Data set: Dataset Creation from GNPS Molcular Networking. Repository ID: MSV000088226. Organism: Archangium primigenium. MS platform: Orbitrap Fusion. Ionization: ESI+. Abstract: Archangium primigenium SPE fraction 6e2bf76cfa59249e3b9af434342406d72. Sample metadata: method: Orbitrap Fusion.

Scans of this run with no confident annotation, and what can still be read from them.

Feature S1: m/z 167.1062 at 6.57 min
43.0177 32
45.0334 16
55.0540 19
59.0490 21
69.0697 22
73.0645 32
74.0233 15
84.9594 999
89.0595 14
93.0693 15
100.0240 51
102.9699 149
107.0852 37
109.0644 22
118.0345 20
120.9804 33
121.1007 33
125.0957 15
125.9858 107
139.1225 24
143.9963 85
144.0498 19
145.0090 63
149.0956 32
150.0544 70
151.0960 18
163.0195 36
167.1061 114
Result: Best ion formula, uncertain: C10H15O2+. Much of the strong signal is not assigned to this ion.

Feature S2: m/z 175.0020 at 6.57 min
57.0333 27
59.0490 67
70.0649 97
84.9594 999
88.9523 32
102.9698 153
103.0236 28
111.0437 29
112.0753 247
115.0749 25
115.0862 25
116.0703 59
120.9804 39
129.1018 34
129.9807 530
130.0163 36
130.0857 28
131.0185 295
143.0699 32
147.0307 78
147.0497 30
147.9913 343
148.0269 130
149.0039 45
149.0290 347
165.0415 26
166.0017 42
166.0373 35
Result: Likely metal adduct ion. Estimated probability 0.57.

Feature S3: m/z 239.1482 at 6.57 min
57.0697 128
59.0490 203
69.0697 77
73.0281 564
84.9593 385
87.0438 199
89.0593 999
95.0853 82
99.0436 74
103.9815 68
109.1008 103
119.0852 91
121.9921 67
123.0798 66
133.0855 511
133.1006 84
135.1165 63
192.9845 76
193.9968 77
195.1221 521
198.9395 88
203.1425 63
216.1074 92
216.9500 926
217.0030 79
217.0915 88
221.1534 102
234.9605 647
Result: Likely pentaethylene glycol, OCCOCCOCCOCCOCCO (C10H22O6, [M+H]+). Class: Organooxygen compounds. Estimated probability 0.85.
Peak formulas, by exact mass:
  57.0697: C4H9+
  59.0490: C3H7O+
  69.0697: C5H9+
  73.0281: C3H5O2+
  87.0438: C4H7O2+
  89.0593: C4H9O2+ (*CCOCCO)
  95.0853: C7H11+
  99.0436: C5H7O2+
  109.1008: C8H13+
  119.0852: C9H11+
  123.0798: C8H11O+
  133.0855: C6H13O3+ (*CCOCCOCCO)
  195.1221: C8H19O5+ (C2H4O lost)
Ranked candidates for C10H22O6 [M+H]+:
  pentaethylene glycol, OCCOCCOCCOCCOCCO, p=85%
  none of these, p=15%

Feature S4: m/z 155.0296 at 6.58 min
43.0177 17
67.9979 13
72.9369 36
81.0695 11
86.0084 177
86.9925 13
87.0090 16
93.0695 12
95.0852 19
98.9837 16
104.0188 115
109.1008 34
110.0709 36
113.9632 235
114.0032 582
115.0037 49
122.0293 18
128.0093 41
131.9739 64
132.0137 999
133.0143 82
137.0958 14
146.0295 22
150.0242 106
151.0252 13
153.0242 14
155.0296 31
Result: Likely magnesium adduct ion: MgC4H7N2O3+. This scan alone may not settle the call. Estimated probability 0.72.

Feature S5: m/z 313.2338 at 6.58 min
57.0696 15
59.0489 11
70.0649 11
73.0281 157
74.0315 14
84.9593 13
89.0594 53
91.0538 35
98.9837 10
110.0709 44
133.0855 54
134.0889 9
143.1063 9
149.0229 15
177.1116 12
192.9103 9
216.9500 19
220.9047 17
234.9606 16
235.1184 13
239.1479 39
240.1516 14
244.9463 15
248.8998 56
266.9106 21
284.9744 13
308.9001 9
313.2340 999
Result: Ion C16H34NaO4+, likely [M+Na]+ of C16H34O4; structure open. This ion alone may not settle the call. Estimated probability 0.88.
Peak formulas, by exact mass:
  57.0696: C4H9+
  59.0489: C3H7O+
  73.0281: C3H5O2+
  91.0538: C7H7+
  143.1063: C8H15O2+
  313.2340: C16H34NaO4+ (precursor)

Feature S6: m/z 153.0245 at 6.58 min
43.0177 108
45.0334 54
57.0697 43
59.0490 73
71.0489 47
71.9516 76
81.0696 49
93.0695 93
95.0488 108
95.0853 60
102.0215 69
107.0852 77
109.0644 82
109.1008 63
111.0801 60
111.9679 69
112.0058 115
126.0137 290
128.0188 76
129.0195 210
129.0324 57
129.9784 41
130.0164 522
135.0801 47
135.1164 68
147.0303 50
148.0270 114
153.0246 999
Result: Mass differences fit HCN to 126.0137.

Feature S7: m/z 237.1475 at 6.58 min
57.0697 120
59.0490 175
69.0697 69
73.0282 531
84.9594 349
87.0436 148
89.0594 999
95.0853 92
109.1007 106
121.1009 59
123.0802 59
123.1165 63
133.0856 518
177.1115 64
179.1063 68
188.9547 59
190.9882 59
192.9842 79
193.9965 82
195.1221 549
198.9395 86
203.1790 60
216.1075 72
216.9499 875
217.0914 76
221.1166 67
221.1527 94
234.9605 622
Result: Ion C14H21O3+, likely [M+H]+ of C14H20O3; structure open. Estimated probability 0.84.
Peak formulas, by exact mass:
  57.0697: C4H9+
  59.0490: C3H7O+
  69.0697: C5H9+
  73.0282: C3H5O2+
  87.0436: C4H7O2+
  95.0853: C7H11+
  109.1007: C8H13+
  121.1009: C9H13+
  123.0802: C8H11O+
  123.1165: C9H15+
  179.1063: C11H15O2+ (C3H6O lost)
  221.1166: C13H17O3+ (CH4 lost)

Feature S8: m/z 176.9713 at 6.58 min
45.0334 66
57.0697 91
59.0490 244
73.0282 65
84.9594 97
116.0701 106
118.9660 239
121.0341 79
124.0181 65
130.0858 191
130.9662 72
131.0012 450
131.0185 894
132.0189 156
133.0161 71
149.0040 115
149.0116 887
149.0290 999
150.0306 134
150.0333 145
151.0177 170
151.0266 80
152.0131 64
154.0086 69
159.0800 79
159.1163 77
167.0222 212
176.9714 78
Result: No confident match or formula.

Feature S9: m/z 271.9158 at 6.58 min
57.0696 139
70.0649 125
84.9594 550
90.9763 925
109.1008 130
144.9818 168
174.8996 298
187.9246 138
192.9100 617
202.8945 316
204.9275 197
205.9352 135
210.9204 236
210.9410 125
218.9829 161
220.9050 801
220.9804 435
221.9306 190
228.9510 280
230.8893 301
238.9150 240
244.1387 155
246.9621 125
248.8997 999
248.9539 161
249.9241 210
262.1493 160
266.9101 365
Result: Likely inorganic or metal-containing ion. Estimated probability 0.80.

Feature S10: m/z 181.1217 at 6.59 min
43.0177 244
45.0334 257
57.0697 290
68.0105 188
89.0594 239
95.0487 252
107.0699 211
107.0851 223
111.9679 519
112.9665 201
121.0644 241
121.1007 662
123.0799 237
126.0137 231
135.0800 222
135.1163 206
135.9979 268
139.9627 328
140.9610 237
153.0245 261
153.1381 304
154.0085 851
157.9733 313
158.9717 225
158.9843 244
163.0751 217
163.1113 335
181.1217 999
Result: Ion C11H17O2+, likely [M+H]+ of C11H16O2; structure open.

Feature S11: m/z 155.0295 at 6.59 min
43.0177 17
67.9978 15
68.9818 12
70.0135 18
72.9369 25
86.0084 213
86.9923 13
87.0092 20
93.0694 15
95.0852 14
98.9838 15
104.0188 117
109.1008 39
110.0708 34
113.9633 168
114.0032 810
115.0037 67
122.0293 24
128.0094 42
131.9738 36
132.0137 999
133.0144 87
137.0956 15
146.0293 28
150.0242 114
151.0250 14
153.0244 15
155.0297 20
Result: Likely magnesium adduct ion: MgC4H7N2O3+. This scan alone may not settle the call. Estimated probability 0.72.

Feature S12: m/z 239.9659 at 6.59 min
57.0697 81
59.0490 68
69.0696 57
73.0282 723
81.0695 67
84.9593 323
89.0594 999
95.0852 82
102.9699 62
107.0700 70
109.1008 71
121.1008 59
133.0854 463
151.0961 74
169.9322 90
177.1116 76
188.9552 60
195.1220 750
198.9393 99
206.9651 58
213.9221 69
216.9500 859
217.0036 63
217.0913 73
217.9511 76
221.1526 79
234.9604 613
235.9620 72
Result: Not annotated.

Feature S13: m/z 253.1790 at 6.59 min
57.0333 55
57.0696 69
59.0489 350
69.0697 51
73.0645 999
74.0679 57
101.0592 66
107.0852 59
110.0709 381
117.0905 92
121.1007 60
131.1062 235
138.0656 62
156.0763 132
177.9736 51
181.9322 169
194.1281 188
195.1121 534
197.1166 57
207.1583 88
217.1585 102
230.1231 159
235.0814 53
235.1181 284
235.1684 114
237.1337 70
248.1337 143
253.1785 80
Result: Ion C15H25O3+, likely [M+H]+ of C15H24O3; structure open. Much of the strong signal is not assigned to this ion.

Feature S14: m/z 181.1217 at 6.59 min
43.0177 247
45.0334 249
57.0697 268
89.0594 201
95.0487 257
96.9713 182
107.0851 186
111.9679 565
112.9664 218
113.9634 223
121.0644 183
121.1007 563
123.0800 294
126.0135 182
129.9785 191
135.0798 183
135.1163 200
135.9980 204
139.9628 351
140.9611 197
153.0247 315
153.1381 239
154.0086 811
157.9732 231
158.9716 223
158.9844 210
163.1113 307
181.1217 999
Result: Ion C11H17O2+, likely [M+H]+ of C11H16O2; structure open.

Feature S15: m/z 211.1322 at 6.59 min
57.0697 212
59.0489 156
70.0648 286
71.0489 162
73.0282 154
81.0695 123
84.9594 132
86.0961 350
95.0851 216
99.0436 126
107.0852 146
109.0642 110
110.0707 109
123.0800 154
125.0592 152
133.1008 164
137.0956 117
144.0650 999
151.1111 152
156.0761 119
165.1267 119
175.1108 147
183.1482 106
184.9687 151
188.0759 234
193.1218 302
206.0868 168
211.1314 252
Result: Mass differences fit H2O to 193.1218, 2 H2O to 175.1108, CH2O2 to 165.1267, C2H4O2 to 151.1111. Small ions: 165.1267 C11H17O+, 156.0761 C6H10N3O2+, 151.1111 C10H15O+, 137.0956 C9H13O+, 133.1008 C10H13+, 125.0592 C7H9O2+, 123.0800 C8H11O+, 109.0642 C7H9O+, 107.0852 C8H11+, 99.0436 C5H7O2+, 95.0851 C7H11+, 86.0961 C5H12N+, 81.0695 C6H9+, 73.0282 C3H5O2+, 71.0489 C4H7O+, 59.0489 C3H7O+, 57.0697 C4H9+.

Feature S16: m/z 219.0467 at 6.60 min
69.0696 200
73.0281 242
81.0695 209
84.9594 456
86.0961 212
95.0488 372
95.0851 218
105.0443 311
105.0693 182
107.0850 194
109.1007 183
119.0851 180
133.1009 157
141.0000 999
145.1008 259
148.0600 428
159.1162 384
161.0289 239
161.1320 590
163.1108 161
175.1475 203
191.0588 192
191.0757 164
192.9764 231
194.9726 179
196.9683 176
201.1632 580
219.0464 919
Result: Mass differences fit C6H6 to 141.0000. Small ions: 105.0693 C8H9+, 95.0488 C6H7O+, 81.0695 C6H9+, 73.0281 C3H5O2+.

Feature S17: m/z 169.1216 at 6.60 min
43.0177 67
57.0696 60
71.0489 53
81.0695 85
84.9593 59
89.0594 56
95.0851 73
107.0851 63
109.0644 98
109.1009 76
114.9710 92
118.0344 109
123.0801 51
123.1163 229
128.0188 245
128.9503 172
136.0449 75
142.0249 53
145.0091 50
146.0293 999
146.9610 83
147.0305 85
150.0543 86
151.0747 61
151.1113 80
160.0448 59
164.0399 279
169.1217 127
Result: Ion C10H17O2+, likely [M+H]+ of C10H16O2; structure open. Much of the strong signal is not assigned to this ion.

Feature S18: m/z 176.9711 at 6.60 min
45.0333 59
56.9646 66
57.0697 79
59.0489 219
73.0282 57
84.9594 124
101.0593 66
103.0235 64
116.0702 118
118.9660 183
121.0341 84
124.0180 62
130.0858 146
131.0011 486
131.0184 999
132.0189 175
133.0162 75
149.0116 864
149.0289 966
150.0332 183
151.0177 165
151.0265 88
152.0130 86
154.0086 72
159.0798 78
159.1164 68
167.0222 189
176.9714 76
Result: Unassigned.

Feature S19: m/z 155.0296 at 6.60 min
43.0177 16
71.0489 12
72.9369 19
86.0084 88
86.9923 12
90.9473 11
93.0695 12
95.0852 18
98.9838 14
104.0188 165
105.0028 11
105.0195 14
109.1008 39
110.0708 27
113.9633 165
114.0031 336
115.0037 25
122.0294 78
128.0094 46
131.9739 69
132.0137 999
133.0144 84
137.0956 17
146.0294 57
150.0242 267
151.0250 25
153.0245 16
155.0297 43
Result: Likely magnesium adduct ion: MgC4H7N2O3+. Estimated probability 0.73.
